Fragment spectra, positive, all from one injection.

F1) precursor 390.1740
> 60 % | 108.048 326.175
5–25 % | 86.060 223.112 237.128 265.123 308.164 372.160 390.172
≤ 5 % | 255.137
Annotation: Candidate ion formulas, none certain: C21H28NO4S+ (92% of fragment height). Top candidate: [M+H]+ of C21H27NO4S. Under C21H28NO4S+: peaks explained: 326.175 C20H24NO3+, 308.164 C20H22NO2+, 265.123 C18H17O2+, 255.137 C17H19O2+, 237.128 C17H17O+, 223.112 C16H15O+, 108.048 C3H10NOS+, 86.060 C4H8NO+. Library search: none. Elutes at 3.1 min.

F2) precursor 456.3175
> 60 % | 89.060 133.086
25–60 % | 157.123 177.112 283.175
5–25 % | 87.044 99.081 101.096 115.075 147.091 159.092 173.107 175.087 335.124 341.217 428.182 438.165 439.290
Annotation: Small ions: 173.107 C11H13N2+, 159.092 C10H11N2+, 147.091 C9H11N2+, 89.060 C4H9O2+, 87.044 C4H7O2+. Candidate ion formulas, none certain: C22H42N5O5+ (86% of fragment height). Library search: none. Elutes at 3.3 min.

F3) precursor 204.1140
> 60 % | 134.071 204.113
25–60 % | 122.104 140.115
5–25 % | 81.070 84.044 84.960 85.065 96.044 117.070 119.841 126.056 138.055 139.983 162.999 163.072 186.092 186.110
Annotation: Small ions: 117.070 C9H9+, 84.044 C4H6NO+, 81.070 C6H9+. No confident formula. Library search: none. Elutes at 3.2 min.

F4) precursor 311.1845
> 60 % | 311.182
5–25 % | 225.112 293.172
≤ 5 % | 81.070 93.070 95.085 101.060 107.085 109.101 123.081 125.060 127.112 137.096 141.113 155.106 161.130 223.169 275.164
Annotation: Precursor loses 2 H2O to 275.164. Small ions: 141.113 C6H13N4+, 109.101 C8H13+, 107.085 C8H11+, 95.085 C7H11+, 93.070 C7H9+, 81.070 C6H9+. Candidate ion formulas, none certain: C15H28NaO5+ (88% of fragment height). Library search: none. Elutes at 3.1 min.

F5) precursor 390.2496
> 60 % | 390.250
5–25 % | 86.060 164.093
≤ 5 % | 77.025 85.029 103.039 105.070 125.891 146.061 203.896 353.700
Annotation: Small ions: 105.070 C8H9+, 103.039 C4H7O3+, 86.060 C4H8NO+, 85.029 C4H5O2+. No confident formula. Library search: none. Elutes at 3.3 min.

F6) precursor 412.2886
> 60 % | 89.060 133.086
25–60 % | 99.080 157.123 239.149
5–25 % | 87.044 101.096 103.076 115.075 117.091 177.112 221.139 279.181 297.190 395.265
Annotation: Small ions: 89.060 C4H9O2+, 87.044 C4H7O2+. Candidate ion formulas, none certain: C19H42NO8+ (100% of fragment height). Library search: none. Elutes at 3.3 min.

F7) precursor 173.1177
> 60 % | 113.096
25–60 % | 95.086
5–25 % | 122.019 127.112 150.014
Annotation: C9H17O3+; most likely C9H16O3 as [M+H]+. No structure assigned. Elutes at 3.1 min.
Fragment ions: m/z 127.112 C8H15O+ (loss of CH2O2) | m/z 113.096 C7H13O+ (loss of C2H4O2) | m/z 95.086 C7H11+ (loss of C2H6O3)

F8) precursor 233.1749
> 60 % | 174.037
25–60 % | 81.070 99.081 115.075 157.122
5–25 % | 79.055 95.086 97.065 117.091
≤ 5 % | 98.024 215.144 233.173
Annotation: Ion formula C12H25O4+; adduct and structure open. Elutes at 3.2 min.
Fragment ions: m/z 233.173 precursor | m/z 157.122 C9H17O2+ (loss of C3H8O2) | m/z 117.091 C6H13O2+ (loss of C6H12O2) | m/z 115.075 C6H11O2+ (loss of C6H14O2) | m/z 99.081 C6H11O+ (loss of C6H14O3) | m/z 97.065 C6H9O+ (loss of C6H16O3) | m/z 95.086 C7H11+ (loss of C5H14O4) | m/z 81.070 C6H9+ (loss of C6H16O4) | m/z 79.055 C6H7+ (loss of C6H18O4)

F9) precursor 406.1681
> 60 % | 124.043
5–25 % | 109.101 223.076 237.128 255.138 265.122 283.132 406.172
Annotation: Candidate ion formulas, none certain: C21H28NO5S+ (92% of fragment height). Top candidate: [M+H]+ of C21H27NO5S. Under C21H28NO5S+: main product ions: 283.132 C18H19O3+, 265.122 C18H17O2+, 255.138 C17H19O2+, 237.128 C17H17O+, 223.076 C15H11O2+, 124.043 C3H10NO2S+, 109.101 C8H13+. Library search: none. Elutes at 3.5 min.

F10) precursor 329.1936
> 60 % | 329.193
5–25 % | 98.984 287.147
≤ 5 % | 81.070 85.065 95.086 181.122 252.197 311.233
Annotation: Precursor loses C3H6 to 287.147. Small ions: 95.086 C7H11+, 81.070 C6H9+. Candidate ion formulas, none certain: C15H30NaO6+ (71% of fragment height). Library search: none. Elutes at 3.1 min.

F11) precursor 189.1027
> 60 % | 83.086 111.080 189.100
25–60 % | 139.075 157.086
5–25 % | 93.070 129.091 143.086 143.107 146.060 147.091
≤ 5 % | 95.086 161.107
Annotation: Precursor loses C2H2O to 147.091. Small ions: 147.091 C9H11N2+, 143.086 C11H11+, 93.070 C7H9+, 83.086 C6H11+. No confident formula. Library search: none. Elutes at 3.1 min.

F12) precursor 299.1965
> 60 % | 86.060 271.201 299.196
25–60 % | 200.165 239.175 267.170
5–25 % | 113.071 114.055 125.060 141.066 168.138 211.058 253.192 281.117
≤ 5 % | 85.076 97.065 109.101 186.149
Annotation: C15H27N2O4+; most likely C15H26N2O4 as [M+H]+. No structure assigned. Elutes at 3.4 min.
Fragment ions: m/z 299.196 precursor | m/z 271.201 C14H27N2O3+ (loss of CO) | m/z 267.170 C14H23N2O3+ (loss of CH4O) | m/z 253.192 C14H25N2O2+ (loss of CH2O2) | m/z 239.175 C13H23N2O2+ (loss of C2H4O2) | m/z 200.165 C11H22NO2+ (loss of C4H5NO2) | m/z 186.149 C10H20NO2+ (loss of C5H7NO2) | m/z 168.138 C10H18NO+ (loss of C5H9NO3) | m/z 141.066 C6H9N2O2+ (loss of C9H18O2) | m/z 125.060 C7H9O2+ (loss of C8H18N2O2) | m/z 114.055 C5H8NO2+ (loss of C10H19NO2) | m/z 113.071 C5H9N2O+ (loss of C10H18O3) | m/z 109.101 C8H13+ (loss of C7H14N2O4) | m/z 97.065 C6H9O+ | m/z 86.060 C4H8NO+ | m/z 85.076 C4H9N2+

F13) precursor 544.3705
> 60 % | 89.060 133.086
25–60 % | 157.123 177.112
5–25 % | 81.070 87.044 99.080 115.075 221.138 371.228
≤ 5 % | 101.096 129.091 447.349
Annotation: C25H54NO11+; most likely C25H50O11 as [M+NH4]+. No structure assigned. Elutes at 3.4 min.
Fragment ions: m/z 371.228 C16H35O9+ (loss of C9H19NO2) | m/z 221.138 C10H21O5+ | m/z 177.112 C8H17O4+ | m/z 157.123 C9H17O2+ | m/z 133.086 C6H13O3+ | m/z 129.091 C7H13O2+ | m/z 115.075 C6H11O2+ | m/z 101.096 C6H13O+ | m/z 99.080 C6H11O+ | m/z 89.060 C4H9O2+ | m/z 87.044 C4H7O2+ | m/z 81.070 C6H9+

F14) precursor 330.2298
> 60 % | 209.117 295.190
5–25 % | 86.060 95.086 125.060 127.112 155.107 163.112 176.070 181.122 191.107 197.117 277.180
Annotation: C17H32NO5+; most likely C17H28O5 as [M+NH4]+. No structure assigned. Elutes at 3.4 min.

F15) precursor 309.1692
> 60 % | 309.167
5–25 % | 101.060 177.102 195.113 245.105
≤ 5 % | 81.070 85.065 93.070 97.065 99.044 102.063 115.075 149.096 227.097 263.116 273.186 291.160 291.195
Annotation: Small ions: 93.070 C7H9+, 81.070 C6H9+. No confident formula. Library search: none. Elutes at 3.2 min.

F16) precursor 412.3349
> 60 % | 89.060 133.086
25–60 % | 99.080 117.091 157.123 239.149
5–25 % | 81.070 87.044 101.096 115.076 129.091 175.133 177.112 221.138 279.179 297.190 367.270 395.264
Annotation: Small ions: 89.060 C4H9O2+, 87.044 C4H7O2+, 81.070 C6H9+. No confident formula. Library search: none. Elutes at 3.2 min.

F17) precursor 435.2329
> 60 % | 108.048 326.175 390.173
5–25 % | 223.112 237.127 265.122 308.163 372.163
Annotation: Precursor loses C2H7N to 390.173. Candidate ion formulas, none certain: C23H35N2O4S+ (98% of fragment height). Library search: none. Elutes at 3.1 min.

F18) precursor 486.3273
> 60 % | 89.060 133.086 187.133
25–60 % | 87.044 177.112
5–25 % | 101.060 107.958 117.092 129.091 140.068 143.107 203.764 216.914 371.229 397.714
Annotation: C22H48NO10+; most likely C22H44O10 as [M+NH4]+. No structure assigned. Likely class: Organooxygen compounds. Elutes at 3.1 min.
Fragment ions: m/z 371.229 C16H35O9+ (loss of C6H13NO) | m/z 187.133 C10H19O3+ | m/z 177.112 C8H17O4+ | m/z 143.107 C8H15O2+ | m/z 133.086 C6H13O3+ | m/z 129.091 C7H13O2+ | m/z 117.092 C6H13O2+ | m/z 101.060 C5H9O2+ | m/z 89.060 C4H9O2+ | m/z 87.044 C4H7O2+

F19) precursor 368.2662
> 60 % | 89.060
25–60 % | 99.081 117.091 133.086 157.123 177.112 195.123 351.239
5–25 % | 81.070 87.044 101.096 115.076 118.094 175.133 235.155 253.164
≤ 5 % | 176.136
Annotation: Precursor loses NH3 to 351.239. Small ions: 89.060 C4H9O2+, 87.044 C4H7O2+, 81.070 C6H9+. Candidate ion formulas, none certain: C17H38NO7+ (91% of fragment height). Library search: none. Elutes at 3.2 min.

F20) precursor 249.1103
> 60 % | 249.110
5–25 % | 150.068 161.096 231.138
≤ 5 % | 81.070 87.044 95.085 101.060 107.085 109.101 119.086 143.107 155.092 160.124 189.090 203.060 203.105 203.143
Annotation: Tentative composition C12H18NaO4+. Elutes at 3.4 min.
Fragment ions: m/z 249.110 precursor | m/z 203.105 C11H16NaO2+ (loss of CH2O2) | m/z 189.090 C12H13O2+ (loss of H5NaO2) | m/z 161.096 C11H13O+ (loss of CH5NaO3) | m/z 150.068 C9H10O2+• | m/z 143.107 C8H15O2+ (loss of C4H3NaO2) | m/z 119.086 C9H11+ (loss of C3H7NaO4) | m/z 109.101 C8H13+ (loss of C4H5NaO4) | m/z 107.085 C8H11+ (loss of C4H7NaO4) | m/z 101.060 C5H9O2+ (loss of C7H9NaO2) | m/z 95.085 C7H11+ (loss of C5H7NaO4) | m/z 87.044 C4H7O2+ (loss of C8H11NaO2) | m/z 81.070 C6H9+ (loss of C6H9NaO4)

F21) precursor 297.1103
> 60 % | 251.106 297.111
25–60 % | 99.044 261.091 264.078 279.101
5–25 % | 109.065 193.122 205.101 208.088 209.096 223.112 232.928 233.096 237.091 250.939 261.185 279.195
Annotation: C18H17O4+; most likely C18H16O4 as [M+H]+. No structure assigned. Elutes at 3.4 min.
Fragment ions: m/z 297.111 precursor | m/z 279.101 C18H15O3+ (loss of H2O) | m/z 264.078 C17H12O3+• | m/z 261.091 C18H13O2+ (loss of 2 H2O) | m/z 251.106 C17H15O2+ (loss of CH2O2) | m/z 237.091 C16H13O2+ (loss of C2H4O2) | m/z 233.096 C17H13O+ (loss of CH2O2 + H2O) | m/z 223.112 C16H15O+ (loss of C2H2O3) | m/z 209.096 C15H13O+ (loss of C3H4O3) | m/z 205.101 C16H13+ (loss of C2H4O4) | m/z 109.065 C7H9O+ (loss of C11H8O3) | m/z 99.044 C5H7O2+ (loss of C13H10O2)
Possible structures for C18H16O4 [M+H]+ (probability): Cc1coc2c1C(=O)C(=O)c1c-2ccc2c1CCCC2(C)O: 18% | none of these: 82%

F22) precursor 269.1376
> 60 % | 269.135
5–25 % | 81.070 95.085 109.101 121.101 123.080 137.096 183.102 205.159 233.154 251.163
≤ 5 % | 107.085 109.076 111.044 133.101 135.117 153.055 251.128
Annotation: Precursor loses H2O to 251.128, C5H8O4 to 137.096, C6H10O4 to 123.080, C6H10O5 to 107.085. Small ions: 135.117 C10H15+, 133.101 C10H13+, 121.101 C9H13+, 109.101 C8H13+, 109.076 C6H9N2+, 107.085 C8H11+, 95.085 C7H11+, 81.070 C6H9+. No confident formula. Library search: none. Elutes at 3.1 min.

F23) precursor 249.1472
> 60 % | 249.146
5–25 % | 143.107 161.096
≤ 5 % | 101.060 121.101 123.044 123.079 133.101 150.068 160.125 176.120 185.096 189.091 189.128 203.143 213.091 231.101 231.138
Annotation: [M+Na]+ of C13H22O3; a weak lead is Methyl dihydrojasmonate, CCCCCC1C(=O)CCC1CC(=O)OC or something close to it. A better scan would help confirm this. Elutes at 3.4 min.
Fragment ions: m/z 249.146 precursor | m/z 189.128 C13H17O+ (loss of H5NaO2) | m/z 161.096 C11H13O+ (loss of C2H9NaO2) | m/z 143.107 C8H15O2+ (loss of C5H7NaO) | m/z 133.101 C10H13+ (loss of C3H9NaO3) | m/z 123.079 C8H11O+ (loss of C5H11NaO2) | m/z 123.044 C7H7O2+ (loss of C6H15NaO) | m/z 121.101 C9H13+ (loss of C4H9NaO3) | m/z 101.060 C5H9O2+ (loss of C8H13NaO)
Possible structures for C13H22O3 [M+Na]+ (probability): Methyl dihydrojasmonate, CCCCCC1C(=O)CCC1CC(=O)OC: 19% | none of these: 81%

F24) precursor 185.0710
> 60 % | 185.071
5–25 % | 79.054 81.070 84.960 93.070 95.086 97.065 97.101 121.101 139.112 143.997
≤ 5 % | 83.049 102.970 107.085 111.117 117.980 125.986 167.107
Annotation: Tentative composition C11H9N2O+. May be an in-source fragment. Elutes at 3.2 min.

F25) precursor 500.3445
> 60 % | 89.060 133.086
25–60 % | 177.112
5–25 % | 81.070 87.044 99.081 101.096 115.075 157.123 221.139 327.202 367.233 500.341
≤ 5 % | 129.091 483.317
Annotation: Tentative composition C23H50NO10+. Elutes at 3.4 min.
Fragment ions: m/z 500.341 precursor | m/z 483.317 C23H47O10+ (loss of NH3) | m/z 367.233 C17H35O8+ (loss of C6H15NO2) | m/z 327.202 C14H31O8+ (loss of C9H19NO2) | m/z 221.139 C10H21O5+ | m/z 177.112 C8H17O4+ | m/z 157.123 C9H17O2+ | m/z 133.086 C6H13O3+ | m/z 129.091 C7H13O2+ | m/z 115.075 C6H11O2+ | m/z 101.096 C6H13O+ | m/z 99.081 C6H11O+ | m/z 89.060 C4H9O2+ | m/z 87.044 C4H7O2+ | m/z 81.070 C6H9+

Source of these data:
Source: Amycolatopsis
Acquired on: Q-Exactive
Preparation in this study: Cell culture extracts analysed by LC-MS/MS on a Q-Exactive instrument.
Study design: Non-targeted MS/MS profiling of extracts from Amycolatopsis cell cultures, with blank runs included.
Run details: material: cell culture extract; method: Q-Exactive LC-MS/MS
Title: Amycolatopsis Extracts
